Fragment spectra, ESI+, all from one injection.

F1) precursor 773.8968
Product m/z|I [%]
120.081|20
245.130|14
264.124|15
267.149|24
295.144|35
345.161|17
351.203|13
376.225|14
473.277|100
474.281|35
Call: Formula: undetermined. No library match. tR 4.3 min.

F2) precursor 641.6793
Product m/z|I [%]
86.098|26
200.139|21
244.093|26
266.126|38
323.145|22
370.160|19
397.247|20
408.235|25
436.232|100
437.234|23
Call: Formula: undetermined. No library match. tR 4.3 min.

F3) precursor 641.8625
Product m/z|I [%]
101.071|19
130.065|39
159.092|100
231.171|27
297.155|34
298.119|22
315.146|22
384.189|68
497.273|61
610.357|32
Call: Low-mass fragments fit 159.092 C10H11N2+, 130.065 C9H8N+, 101.071 C4H9N2O+. Commonly read as 159.092 (tryptophan immonium), 130.065 (indole methylene), though other structures fit. Formula: undetermined. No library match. tR 4.3 min.

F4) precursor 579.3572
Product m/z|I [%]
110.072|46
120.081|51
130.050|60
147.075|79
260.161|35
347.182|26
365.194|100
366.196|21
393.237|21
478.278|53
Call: Low-mass fragments fit 147.075 C5H11N2O3+, 130.050 C5H8NO3+. Formula: undetermined. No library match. tR 4.3 min.

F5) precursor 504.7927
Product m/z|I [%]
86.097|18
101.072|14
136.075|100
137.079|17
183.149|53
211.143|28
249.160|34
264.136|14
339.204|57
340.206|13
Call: Low-mass fragments fit 101.072 C4H9N2O+, 86.097 C5H12N+. Commonly read as 86.097 (leucine or isoleucine immonium), though other structures fit. Formula: undetermined. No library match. tR 4.3 min.

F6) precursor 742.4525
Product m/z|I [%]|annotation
155.081|46|C7H11N2O2+
183.149|55|C10H19N2O+
211.144|82|C11H19N2O2+
231.171|28|C11H23N2O3+
324.229|44|C17H30N3O3+
399.203|34|
441.308|100|
512.287|29|C27H38N5O5+
625.372|35|
742.452|52|C38H60N7O8+ precursor
Call: [M+H]+ of C38H59N7O8; a weak lead is CCC(C)C(NC(=O)C(NC(=O)C1CCCN1C(=O)C(Cc1ccccc1)NC(=O)C1CCCN1C(=O)CN)C(C)CC)C(=O)NC(C(=O)O)C(C)C or something close to it. Class: Polypeptides. tR 4.3 min.
Possible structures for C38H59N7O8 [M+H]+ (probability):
  CCC(C)C(NC(=O)C(NC(=O)C1CCCN1C(=O)C(Cc1ccccc1)NC(=O)C1CCCN1C(=O)CN)C(C)CC)C(=O)NC(C(=O)O)C(C)C, p=42%
  CCC(C)C(NC(=O)C1CCCN1C(=O)C(Cc1ccccc1)NC(=O)C1CCCN1C(=O)CN)C(=O)NC(CC(C)C)C(=O)NC(C(=O)O)C(C)C, p=12%
  other, p=46%

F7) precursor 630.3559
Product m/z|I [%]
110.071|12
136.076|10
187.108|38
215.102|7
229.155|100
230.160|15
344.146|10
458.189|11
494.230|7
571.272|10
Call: Low-mass fragments fit 136.076 C8H10NO+. Formula: undetermined. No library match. tR 4.3 min.

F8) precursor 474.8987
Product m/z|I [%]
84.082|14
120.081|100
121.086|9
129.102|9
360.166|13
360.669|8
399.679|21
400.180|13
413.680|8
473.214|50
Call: Low-mass fragments fit 84.082 C5H10N+. Formula: undetermined. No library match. tR 4.3 min.

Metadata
Sample origin: Mus musculus
MS platform: impact
Preparation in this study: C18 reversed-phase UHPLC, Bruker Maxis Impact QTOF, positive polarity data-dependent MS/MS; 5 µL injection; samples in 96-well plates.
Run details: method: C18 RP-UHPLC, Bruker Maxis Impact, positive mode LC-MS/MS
